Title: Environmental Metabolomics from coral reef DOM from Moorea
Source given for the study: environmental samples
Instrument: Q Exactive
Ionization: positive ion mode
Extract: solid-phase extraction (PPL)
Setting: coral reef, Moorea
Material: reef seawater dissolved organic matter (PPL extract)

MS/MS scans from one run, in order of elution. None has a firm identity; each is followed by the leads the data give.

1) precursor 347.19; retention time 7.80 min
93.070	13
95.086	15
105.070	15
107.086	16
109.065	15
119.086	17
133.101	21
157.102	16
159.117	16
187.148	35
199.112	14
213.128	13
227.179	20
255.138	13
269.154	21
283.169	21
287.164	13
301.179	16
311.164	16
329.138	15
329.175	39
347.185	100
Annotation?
Low-mass fragments fit 159.117 C12H15+, 157.102 C12H13+, 133.101 C10H13+, 119.086 C9H11+, 109.065 C7H9O+, 107.086 C8H11+, 105.070 C8H9+, 95.086 C7H11+, 93.070 C7H9+.

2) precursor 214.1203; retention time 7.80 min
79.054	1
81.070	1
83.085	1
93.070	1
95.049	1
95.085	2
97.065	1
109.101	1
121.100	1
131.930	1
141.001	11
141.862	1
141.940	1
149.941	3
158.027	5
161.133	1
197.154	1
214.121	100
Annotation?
Low-mass fragments fit 109.101 C8H13+, 97.065 C6H9O+, 95.085 C7H11+, 95.049 C6H7O+, 93.070 C7H9+, 83.085 C6H11+, 81.070 C6H9+, 79.054 C6H7+.

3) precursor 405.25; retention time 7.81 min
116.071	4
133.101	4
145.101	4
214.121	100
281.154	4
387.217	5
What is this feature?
Not annotated.

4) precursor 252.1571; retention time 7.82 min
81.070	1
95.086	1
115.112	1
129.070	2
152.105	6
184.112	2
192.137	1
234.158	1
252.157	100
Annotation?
Low-mass fragments fit 115.112 C7H15O+, 95.086 C7H11+, 81.070 C6H9+.

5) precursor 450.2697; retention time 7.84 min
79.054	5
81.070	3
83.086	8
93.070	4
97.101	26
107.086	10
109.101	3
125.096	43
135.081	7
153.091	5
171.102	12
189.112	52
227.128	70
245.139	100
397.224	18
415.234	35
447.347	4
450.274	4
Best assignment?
Low-mass fragments fit 171.102 C9H15O3+, 153.091 C9H13O2+, 135.081 C9H11O+, 125.096 C8H13O+, 107.086 C8H11+, 97.101 C7H13+, 83.086 C6H11+.

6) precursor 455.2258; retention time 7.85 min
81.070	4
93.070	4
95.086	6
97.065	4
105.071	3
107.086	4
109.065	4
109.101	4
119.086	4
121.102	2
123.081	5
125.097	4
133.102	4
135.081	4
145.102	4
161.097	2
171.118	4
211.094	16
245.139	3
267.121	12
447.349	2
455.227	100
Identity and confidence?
Low-mass fragments fit 145.102 C11H13+, 135.081 C9H11O+, 133.102 C10H13+, 125.097 C8H13O+, 123.081 C8H11O+, 121.102 C9H13+, 119.086 C9H11+, 109.101 C8H13+, 109.065 C7H9O+, 107.086 C8H11+, 97.065 C6H9O+, 95.086 C7H11+, 93.070 C7H9+, 81.070 C6H9+.

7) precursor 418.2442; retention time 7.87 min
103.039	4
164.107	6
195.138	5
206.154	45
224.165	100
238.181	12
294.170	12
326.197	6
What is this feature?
Low-mass fragments fit 164.107 C10H14NO+.

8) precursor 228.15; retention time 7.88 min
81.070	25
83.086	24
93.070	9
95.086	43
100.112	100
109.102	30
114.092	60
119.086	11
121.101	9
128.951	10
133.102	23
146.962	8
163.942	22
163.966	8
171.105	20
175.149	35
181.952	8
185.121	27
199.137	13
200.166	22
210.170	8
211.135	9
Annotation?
Low-mass fragments fit 133.102 C10H13+, 121.101 C9H13+, 119.086 C9H11+, 109.102 C8H13+, 100.112 C6H14N+, 95.086 C7H11+, 93.070 C7H9+, 83.086 C6H11+, 81.070 C6H9+.

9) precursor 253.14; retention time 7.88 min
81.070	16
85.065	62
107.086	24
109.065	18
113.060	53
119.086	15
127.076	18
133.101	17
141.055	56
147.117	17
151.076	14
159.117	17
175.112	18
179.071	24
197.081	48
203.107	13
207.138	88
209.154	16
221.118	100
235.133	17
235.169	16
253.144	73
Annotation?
Low-mass fragments fit 127.076 C7H11O2+, 113.060 C6H9O2+, 85.065 C5H9O+, 81.070 C6H9+.

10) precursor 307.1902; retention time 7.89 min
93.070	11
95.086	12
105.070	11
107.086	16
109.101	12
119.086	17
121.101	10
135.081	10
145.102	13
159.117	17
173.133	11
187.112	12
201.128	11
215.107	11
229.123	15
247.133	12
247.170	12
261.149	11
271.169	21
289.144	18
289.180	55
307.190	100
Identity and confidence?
Low-mass fragments fit 173.133 C13H17+, 159.117 C12H15+, 145.102 C11H13+, 135.081 C9H11O+, 121.101 C9H13+, 119.086 C9H11+, 109.101 C8H13+, 107.086 C8H11+, 105.070 C8H9+, 95.086 C7H11+, 93.070 C7H9+.

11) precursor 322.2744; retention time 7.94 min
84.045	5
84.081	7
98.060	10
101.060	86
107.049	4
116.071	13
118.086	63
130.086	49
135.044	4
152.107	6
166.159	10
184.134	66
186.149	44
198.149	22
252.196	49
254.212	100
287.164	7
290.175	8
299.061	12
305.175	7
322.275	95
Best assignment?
Low-mass fragments fit 166.159 C11H20N+, 152.107 C9H14NO+, 130.086 C6H12NO2+, 118.086 C5H12NO2+, 116.071 C5H10NO2+, 101.060 C5H9O2+, 98.060 C5H8NO+, 84.081 C5H10N+.

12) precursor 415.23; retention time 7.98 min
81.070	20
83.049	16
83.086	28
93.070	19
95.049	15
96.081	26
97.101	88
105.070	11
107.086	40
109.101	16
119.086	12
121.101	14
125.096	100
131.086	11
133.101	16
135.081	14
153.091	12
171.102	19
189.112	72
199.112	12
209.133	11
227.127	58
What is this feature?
Low-mass fragments fit 171.102 C9H15O3+, 135.081 C9H11O+, 133.101 C10H13+, 131.086 C10H11+, 125.096 C8H13O+, 121.101 C9H13+, 119.086 C9H11+, 109.101 C8H13+, 107.086 C8H11+, 105.070 C8H9+, 97.101 C7H13+, 96.081 C6H10N+, 95.049 C6H7O+, 93.070 C7H9+, 83.086 C6H11+, 83.049 C5H7O+, 81.070 C6H9+.

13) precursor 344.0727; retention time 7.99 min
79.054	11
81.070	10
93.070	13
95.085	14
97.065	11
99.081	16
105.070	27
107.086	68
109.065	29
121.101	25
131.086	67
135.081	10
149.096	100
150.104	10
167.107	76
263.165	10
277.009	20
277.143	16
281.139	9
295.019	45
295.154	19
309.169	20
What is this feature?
Low-mass fragments fit 149.096 C10H13O+, 135.081 C9H11O+, 131.086 C10H11+, 121.101 C9H13+, 109.065 C7H9O+, 107.086 C8H11+, 105.070 C8H9+, 99.081 C6H11O+, 97.065 C6H9O+, 95.085 C7H11+, 93.070 C7H9+, 81.070 C6H9+, 79.054 C6H7+.

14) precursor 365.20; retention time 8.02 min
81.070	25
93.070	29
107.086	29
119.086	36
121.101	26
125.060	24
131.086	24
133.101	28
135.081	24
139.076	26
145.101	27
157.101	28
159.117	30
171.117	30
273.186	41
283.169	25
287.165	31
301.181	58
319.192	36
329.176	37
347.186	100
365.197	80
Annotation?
Low-mass fragments fit 171.117 C13H15+, 159.117 C12H15+, 157.101 C12H13+, 145.101 C11H13+, 139.076 C8H11O2+, 135.081 C9H11O+, 133.101 C10H13+, 131.086 C10H11+, 125.060 C7H9O2+, 121.101 C9H13+, 119.086 C9H11+, 107.086 C8H11+, 93.070 C7H9+, 81.070 C6H9+.

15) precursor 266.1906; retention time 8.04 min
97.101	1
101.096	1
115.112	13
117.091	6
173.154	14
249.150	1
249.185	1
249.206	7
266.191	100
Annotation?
Low-mass fragments fit 173.154 C10H21O2+, 117.091 C6H13O2+, 115.112 C7H15O+.

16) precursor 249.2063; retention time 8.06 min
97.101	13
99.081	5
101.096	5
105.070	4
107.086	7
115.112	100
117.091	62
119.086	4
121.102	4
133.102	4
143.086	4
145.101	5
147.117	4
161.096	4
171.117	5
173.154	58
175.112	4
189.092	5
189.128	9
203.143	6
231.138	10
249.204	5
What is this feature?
Low-mass fragments fit 173.154 C10H21O2+, 117.091 C6H13O2+, 115.112 C7H15O+, 101.096 C6H13O+.

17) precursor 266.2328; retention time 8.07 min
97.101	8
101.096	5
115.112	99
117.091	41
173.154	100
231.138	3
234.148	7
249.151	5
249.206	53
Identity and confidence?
No confident match or formula.

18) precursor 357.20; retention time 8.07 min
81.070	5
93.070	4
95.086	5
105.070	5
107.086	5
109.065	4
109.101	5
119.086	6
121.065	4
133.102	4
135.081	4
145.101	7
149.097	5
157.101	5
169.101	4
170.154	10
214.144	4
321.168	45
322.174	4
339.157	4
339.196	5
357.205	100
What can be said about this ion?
Low-mass fragments fit 170.154 C10H20NO+, 169.101 C13H13+, 157.101 C12H13+, 149.097 C10H13O+, 145.101 C11H13+, 135.081 C9H11O+, 133.102 C10H13+, 121.065 C8H9O+, 119.086 C9H11+, 109.101 C8H13+, 109.065 C7H9O+, 107.086 C8H11+, 105.070 C8H9+, 95.086 C7H11+, 93.070 C7H9+, 81.070 C6H9+.

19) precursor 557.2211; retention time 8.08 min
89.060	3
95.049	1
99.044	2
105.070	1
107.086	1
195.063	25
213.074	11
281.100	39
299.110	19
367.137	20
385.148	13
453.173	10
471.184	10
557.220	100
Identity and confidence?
Low-mass fragments fit 99.044 C5H7O2+, 89.060 C4H9O2+.

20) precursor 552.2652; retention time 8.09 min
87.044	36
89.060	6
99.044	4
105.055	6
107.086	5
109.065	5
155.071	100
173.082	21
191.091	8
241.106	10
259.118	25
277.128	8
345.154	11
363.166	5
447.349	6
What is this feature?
Low-mass fragments fit 155.071 C8H11O3+, 107.086 C8H11+, 105.055 C4H9O3+, 89.060 C4H9O2+, 87.044 C4H7O2+.

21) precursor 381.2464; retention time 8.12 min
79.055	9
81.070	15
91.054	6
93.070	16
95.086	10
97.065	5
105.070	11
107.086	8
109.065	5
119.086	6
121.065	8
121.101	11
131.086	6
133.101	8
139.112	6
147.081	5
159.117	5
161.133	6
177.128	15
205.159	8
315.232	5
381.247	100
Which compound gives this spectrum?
Low-mass fragments fit 161.133 C12H17+, 159.117 C12H15+, 139.112 C9H15O+, 133.101 C10H13+, 131.086 C10H11+, 121.101 C9H13+, 121.065 C8H9O+, 119.086 C9H11+, 109.065 C7H9O+, 107.086 C8H11+, 105.070 C8H9+, 97.065 C6H9O+, 95.086 C7H11+, 93.070 C7H9+, 91.054 C7H7+, 81.070 C6H9+, 79.055 C6H7+.

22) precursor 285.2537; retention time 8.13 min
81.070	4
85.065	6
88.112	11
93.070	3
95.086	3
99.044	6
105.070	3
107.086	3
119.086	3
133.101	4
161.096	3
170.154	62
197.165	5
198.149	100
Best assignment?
Low-mass fragments fit 170.154 C10H20NO+, 99.044 C5H7O2+, 88.112 C5H14N+, 85.065 C5H9O+.
